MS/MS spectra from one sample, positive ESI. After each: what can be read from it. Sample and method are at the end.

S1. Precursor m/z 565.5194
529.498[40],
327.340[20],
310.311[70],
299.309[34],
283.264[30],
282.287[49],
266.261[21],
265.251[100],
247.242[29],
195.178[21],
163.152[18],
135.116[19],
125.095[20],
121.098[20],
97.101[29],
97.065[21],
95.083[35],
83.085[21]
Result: Tentative composition C36H69O4+. tR 9.8 min.

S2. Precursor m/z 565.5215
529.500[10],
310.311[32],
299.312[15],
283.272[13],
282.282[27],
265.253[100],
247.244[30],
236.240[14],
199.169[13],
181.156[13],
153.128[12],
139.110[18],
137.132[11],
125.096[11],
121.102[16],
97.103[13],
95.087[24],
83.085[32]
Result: Tentative composition C36H69O4+. tR 9.8 min.

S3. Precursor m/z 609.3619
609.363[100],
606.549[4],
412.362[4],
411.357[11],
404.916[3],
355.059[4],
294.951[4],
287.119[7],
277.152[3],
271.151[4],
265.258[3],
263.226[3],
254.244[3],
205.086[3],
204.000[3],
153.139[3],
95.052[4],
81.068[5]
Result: Low-mass fragments fit 153.139 C9H17N2+. tR 9.8 min.

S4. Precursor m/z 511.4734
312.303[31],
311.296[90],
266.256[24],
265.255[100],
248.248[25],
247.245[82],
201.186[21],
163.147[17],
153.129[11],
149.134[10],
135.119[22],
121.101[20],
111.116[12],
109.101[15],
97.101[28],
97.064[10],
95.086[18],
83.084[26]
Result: Tentative composition C32H63O4+. This scan alone may not settle the call. tR 9.8 min.

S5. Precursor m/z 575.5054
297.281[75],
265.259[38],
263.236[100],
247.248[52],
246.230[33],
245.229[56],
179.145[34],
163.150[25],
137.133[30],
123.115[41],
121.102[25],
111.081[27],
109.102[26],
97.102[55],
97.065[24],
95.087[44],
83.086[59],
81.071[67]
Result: Tentative composition C37H67O4+. tR 9.8 min.

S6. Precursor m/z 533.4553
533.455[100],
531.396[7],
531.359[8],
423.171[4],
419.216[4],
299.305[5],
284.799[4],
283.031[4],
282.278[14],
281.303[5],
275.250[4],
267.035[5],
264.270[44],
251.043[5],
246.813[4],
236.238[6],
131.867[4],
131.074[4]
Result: Tentative composition C29H61N2O6+. This scan alone may not settle the call. tR 9.8 min.

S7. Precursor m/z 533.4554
533.456[100] precursor,
531.491[4],
531.353[12],
419.243[4],
388.078[3],
381.795[3],
335.281[4],
299.306[10] C18H39N2O+,
282.277[11],
269.022[4],
264.269[58] C18H34N+,
252.273[4],
252.261[3],
194.872[3],
171.061[3] C3H11N2O6+,
97.102[4] C7H13+,
86.098[4],
82.066[3]
Result: Tentatively CCCCCCCCCCCCCCC(O)C(O)C(CO)NC(=O)CCCCCCCCC(=O)OC or a related isomer (C29H57NO6, [M+NH4]+). This scan alone may not settle the call. (p = 0.64). tR 9.8 min.
Chance of each structure for C29H57NO6 [M+NH4]+: CCCCCCCCCCCCCCC(O)C(O)C(CO)NC(=O)CCCCCCCCC(=O)OC, p=64% | something else, p=36%

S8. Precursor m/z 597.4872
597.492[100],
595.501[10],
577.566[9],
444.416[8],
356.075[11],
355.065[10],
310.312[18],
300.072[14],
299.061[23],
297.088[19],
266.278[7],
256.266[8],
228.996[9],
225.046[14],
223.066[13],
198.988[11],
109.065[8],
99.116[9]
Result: Low-mass fragments fit 109.065 C7H9O+. tR 9.8 min.

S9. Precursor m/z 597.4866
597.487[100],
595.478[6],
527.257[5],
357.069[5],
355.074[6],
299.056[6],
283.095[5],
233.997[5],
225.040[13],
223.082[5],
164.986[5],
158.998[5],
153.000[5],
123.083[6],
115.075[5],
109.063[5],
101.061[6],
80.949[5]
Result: Tentative composition C37H66NaO4+. Another ion of the same compound would help confirm this. tR 9.8 min.

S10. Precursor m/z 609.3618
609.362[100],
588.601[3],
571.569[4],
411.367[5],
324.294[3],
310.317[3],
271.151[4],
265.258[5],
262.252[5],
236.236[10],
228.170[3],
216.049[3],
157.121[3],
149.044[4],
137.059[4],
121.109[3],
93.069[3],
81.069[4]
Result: Not annotated. tR 9.9 min.

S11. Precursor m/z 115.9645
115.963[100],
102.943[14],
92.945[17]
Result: Reads as inorganic or metal-containing ion. This scan alone may not settle the call. (p = 0.78). tR 9.9 min.

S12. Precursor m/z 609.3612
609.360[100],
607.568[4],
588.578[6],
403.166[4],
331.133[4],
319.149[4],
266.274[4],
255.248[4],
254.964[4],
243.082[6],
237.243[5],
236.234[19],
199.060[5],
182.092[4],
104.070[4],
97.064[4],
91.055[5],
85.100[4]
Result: Low-mass fragments fit 104.070 C4H10NO2+, 91.055 C7H7+. tR 9.9 min.

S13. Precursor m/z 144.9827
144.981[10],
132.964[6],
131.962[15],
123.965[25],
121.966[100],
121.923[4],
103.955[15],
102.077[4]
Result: Reads as inorganic or metal-containing ion. (p = 0.80). tR 9.9 min.

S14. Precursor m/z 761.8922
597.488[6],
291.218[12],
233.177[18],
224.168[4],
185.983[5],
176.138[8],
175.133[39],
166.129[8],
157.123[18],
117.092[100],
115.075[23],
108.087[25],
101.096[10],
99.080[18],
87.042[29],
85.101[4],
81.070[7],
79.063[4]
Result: Low-mass fragments fit 157.123 C9H17O2+, 117.092 C6H13O2+, 115.075 C6H11O2+, 101.096 C6H13O+, 81.070 C6H9+. tR 9.9 min.

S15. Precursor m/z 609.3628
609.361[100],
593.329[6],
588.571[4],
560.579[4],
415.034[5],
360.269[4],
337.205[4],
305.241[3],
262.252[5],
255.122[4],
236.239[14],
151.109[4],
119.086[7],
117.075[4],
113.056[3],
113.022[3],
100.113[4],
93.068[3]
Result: Low-mass fragments fit 119.086 C9H11+, 100.113 C6H14N+. tR 9.9 min.

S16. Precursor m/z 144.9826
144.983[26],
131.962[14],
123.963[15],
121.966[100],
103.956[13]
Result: Reads as inorganic or metal-containing ion. (p = 0.80). tR 9.9 min.

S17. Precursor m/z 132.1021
132.103[54] precursor,
123.961[5],
118.967[7],
117.962[7],
115.965[11],
110.014[9],
109.018[6],
106.017[6],
104.948[6],
103.959[11],
101.009[6],
98.007[12],
97.011[7],
88.004[6],
87.101[9],
86.096[100] C5H12N+ loss of CH2O2,
85.961[5],
79.000[9]
Result: Ion C6H14NO2+, likely [M+H]+ of C6H13NO2; structure open. Class: Carboxylic acids and derivatives. This scan alone may not settle the call. (p = 0.81). tR 10.0 min.
Chance of each structure for C6H13NO2 [M+H]+: Leucine, CC(C)CC(N)C(=O)O, p=8% | Isoleucine, CCC(C)C(N)C(=O)O, p=3% | something else, p=89%

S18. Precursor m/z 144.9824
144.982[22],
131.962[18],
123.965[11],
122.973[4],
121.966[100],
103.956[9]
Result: Reads as inorganic or metal-containing ion. (p = 0.80). tR 10.0 min.

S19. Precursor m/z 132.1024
132.100[31],
124.966[7],
121.970[16],
116.971[16],
101.008[6],
97.009[10],
88.006[8],
87.097[9],
86.096[100] C5H12N+ loss of CH2O2,
86.076[6]
Result: Ion C6H14NO2+, likely [M+H]+ of C6H13NO2; structure open. Class: Carboxylic acids and derivatives. This scan alone may not settle the call. (p = 0.75). tR 10.0 min.
Chance of each structure for C6H13NO2 [M+H]+: Leucine, CC(C)CC(N)C(=O)O, p=9% | Isoleucine, CCC(C)C(N)C(=O)O, p=4% | something else, p=87%

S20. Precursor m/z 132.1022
132.104[27],
121.968[17],
118.967[10],
115.963[15],
110.064[7],
106.015[5],
103.958[10],
92.903[7],
88.004[14],
87.099[8],
86.096[100] C5H12N+ loss of CH2O2,
81.899[9]
Result: Tentatively Leucine, CC(C)CC(N)C(=O)O or a related isomer (C6H13NO2, [M+H]+). Class: Carboxylic acids and derivatives. (p = 0.66). tR 10.0 min.
Chance of each structure for C6H13NO2 [M+H]+: Leucine, CC(C)CC(N)C(=O)O, p=66% | Isoleucine, CCC(C)C(N)C(=O)O, p=6% | something else, p=28%

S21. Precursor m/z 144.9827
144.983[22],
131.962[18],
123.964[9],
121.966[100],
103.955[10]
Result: Reads as inorganic or metal-containing ion. This scan alone may not settle the call. (p = 0.70). tR 10.0 min.

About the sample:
Species: Homo sapiens
Instrument: maXis
Clinical group: rotavirus vaccine non-responder
Extract: 90% ethanol
Cesarean delivery: No
Material: stool
Treatment: antibiotic use: <1 week
Dataset: CMI - UVA Fecal Metabolomics Rotavirus Dataset
Accession: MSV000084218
